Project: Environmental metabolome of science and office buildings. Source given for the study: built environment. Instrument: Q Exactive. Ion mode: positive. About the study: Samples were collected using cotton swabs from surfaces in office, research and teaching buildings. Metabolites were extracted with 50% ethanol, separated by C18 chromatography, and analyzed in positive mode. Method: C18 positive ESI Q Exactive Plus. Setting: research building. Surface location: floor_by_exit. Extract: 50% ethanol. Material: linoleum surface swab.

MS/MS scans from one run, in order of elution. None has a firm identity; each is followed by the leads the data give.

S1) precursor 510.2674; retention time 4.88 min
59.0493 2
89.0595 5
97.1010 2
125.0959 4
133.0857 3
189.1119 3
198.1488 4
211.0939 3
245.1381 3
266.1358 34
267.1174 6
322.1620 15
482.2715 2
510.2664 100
Low-mass fragments fit 125.0959 C8H13O+, 97.1010 C7H13+, 89.0595 C4H9O2+, 59.0493 C3H7O+. Formula: undetermined. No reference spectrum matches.

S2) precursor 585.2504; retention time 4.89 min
59.0494 2 C3H7O+
87.0440 2 C4H7O2+
89.0596 9 C4H9O2+
125.0960 2 C8H13O+
133.0858 5
155.0700 2 C8H11O3+
173.0802 2 C8H13O4+
217.1061 2 C10H17O5+
227.1266 1 C12H19O4+
369.1511 11 C16H26NaO8+
395.1670 5 C18H28NaO8+
413.1776 14 C18H30NaO9+
439.1906 6
585.2492 100 precursor
C26H42NaO13+; most likely C26H42O13 as [M+Na]+. No structure assigned. A better scan would help confirm this.

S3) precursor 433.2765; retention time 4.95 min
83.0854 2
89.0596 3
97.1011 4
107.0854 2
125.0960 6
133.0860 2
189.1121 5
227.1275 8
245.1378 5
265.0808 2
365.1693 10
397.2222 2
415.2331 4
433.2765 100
Low-mass fragments fit 125.0960 C8H13O+, 107.0854 C8H11+, 97.1011 C7H13+, 89.0596 C4H9O2+, 83.0854 C6H11+. Commonly read as 89.0596 (polyethylene glycol unit), though other structures fit. Formula: undetermined. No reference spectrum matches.

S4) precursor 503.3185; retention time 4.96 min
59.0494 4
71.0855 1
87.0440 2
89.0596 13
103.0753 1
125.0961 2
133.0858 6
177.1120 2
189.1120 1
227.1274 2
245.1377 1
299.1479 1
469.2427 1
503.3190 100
Low-mass fragments fit 125.0961 C8H13O+, 103.0753 C5H11O2+, 89.0596 C4H9O2+, 87.0440 C4H7O2+, 71.0855 C5H11+, 59.0494 C3H7O+. Commonly read as 89.0596 (polyethylene glycol unit), though other structures fit. Formula: undetermined. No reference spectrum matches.

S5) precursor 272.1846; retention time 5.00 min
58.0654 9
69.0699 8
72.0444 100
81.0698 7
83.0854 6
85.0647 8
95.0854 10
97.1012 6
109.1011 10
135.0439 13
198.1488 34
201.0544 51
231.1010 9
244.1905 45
Neutral losses: CO to 244.1905. Low-mass fragments fit 109.1011 C8H13+, 97.1012 C7H13+, 95.0854 C7H11+, 85.0647 C5H9O+, 83.0854 C6H11+, 81.0698 C6H9+, 72.0444 C3H6NO+, 69.0699 C5H9+, 58.0654 C3H8N+. Formula: undetermined. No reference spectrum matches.

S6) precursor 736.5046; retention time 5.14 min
59.0494 5 C3H7O+
69.0699 6 C5H9+
73.0647 8 C4H9O+
85.1011 35 C6H13+
87.0440 13 C4H7O2+
89.0596 100 C4H9O2+
117.0909 10 C6H13O2+
129.1272 7 C8H17O+
130.0862 5
131.0701 4 C6H11O3+
133.0858 45
173.1534 11 C10H21O2+
177.1119 18 C8H17O4+
217.1795 7 C12H25O3+
C34H74NO15+; most likely C34H70O15 as [M+NH4]+. No structure assigned. Likely class: Organooxygen compounds.
Chance of each structure for C34H70O15 [M+NH4]+: CCCCCCOCCOCCOCCOCCOCCOCCOCCOCCOCCOCCOCCOCCOCCOCCO (in silico): 0.16; not listed: 0.84

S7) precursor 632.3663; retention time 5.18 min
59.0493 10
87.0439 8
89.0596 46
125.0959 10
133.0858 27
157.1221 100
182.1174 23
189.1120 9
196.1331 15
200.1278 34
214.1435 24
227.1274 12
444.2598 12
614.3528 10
Low-mass fragments fit 157.1221 C9H17O2+, 125.0959 C8H13O+, 89.0596 C4H9O2+, 87.0439 C4H7O2+, 59.0493 C3H7O+. Commonly read as 89.0596 (polyethylene glycol unit), though other structures fit. Tentative formulas, best first: C30H55N3O9P+, score 0.35. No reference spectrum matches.

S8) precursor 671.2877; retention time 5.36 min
59.0494 5 C3H7O+
83.0853 2 C6H11+
87.0440 3 C4H7O2+
89.0595 13 C4H9O2+
95.0855 2 C7H11+
97.1011 2 C7H13+
101.0596 2 C5H9O2+
103.0751 2 C5H11O2+
107.0851 2 C8H11+
125.0960 3 C8H13O+
133.0858 6
189.1116 2 C9H17O4+
227.1275 4 C12H19O4+
671.2858 100 precursor
C30H48NaO15+; most likely C30H48O15 as [M+Na]+. No structure assigned. Likely class: Carboxylic acids and derivatives. This ion alone may not settle the call.
